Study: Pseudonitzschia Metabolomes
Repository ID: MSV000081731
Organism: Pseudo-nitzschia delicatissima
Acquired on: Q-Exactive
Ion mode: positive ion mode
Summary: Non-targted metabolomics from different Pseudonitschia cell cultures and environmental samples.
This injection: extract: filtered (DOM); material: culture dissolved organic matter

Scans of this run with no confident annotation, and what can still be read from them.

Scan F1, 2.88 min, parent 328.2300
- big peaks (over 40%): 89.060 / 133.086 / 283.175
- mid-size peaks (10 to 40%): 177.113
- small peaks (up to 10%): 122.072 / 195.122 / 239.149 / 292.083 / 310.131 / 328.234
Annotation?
Fragments with one fitting formula: 122.072 C6H8N3+, 89.060 C4H9O2+. Commonly read as 89.060 (polyethylene glycol unit), though other structures fit.

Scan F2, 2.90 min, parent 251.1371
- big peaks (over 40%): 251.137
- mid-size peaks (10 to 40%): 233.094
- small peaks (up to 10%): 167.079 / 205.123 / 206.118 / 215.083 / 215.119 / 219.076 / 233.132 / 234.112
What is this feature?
Best ion formula, uncertain: C11H20N2NaO3+. Another ion of the same compound would help confirm this.

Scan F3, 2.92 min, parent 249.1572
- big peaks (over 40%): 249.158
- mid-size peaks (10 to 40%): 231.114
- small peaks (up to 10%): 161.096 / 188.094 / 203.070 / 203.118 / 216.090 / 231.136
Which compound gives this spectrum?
Ion formula C12H22N2NaO2+; adduct and structure open. Another ion of the same compound would help confirm this.

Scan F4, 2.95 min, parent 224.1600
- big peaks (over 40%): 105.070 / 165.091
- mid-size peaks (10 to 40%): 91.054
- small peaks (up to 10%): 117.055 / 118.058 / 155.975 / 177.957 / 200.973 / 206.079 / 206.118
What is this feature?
Unassigned.

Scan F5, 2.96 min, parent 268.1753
- big peaks (over 40%): 101.060 [C5H9O2+ (C6H17NO4 lost)] / 117.055 [C5H9O3+ (C6H17NO3 lost)] / 223.118 [C9H19O6+ (C2H7N lost)]
- mid-size peaks (10 to 40%): 89.060 [C4H9O2+ (C7H17NO4 lost)] / 133.086 [C6H13O3+ (C5H13NO3 lost)] / 227.175 / 236.092 / 250.107
- small peaks (up to 10%): 250.146 / 250.180
What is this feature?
C11H26NO6+; most likely C11H22O6 as [M+NH4]+. No structure assigned. A better scan would help confirm this.

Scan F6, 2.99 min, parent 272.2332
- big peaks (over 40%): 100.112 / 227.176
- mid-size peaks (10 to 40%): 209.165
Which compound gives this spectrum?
Tentative formulas, best first: C14H30N3O2+ (score 0.78, explains 87%). Top candidate: [M+H]+ of C14H29N3O2. Assuming C14H30N3O2+: fragments: 227.176 C12H23N2O2+, 209.165 C12H21N2O+, 100.112 C6H14N+. Losses from the precursor: C2H7N to 227.176.

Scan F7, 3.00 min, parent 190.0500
- big peaks (over 40%): 162.055 [C9H8NO2+ (CO lost)] / 190.050 [precursor]
- mid-size peaks (10 to 40%): 172.076
What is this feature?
Tentatively Kynurenic acid, O=C(O)c1cc(=O)c2ccccc2[nH]1 (C10H7NO3, [M+H]+).
Chance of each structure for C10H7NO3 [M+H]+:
- Kynurenic acid, O=C(O)c1cc(=O)c2ccccc2[nH]1 0.60
- 8-hydroxy-2-quinolinecarboxylic acid, O=C(O)c1ccc2cccc(O)c2n1 0.05
- none of these 0.35

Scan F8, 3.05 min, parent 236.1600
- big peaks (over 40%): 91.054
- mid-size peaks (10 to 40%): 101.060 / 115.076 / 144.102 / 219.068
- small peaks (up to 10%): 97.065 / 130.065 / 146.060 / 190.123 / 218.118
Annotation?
Fragments with one fitting formula: 144.102 C7H14NO2+, 115.076 C6H11O2+, 101.060 C5H9O2+.
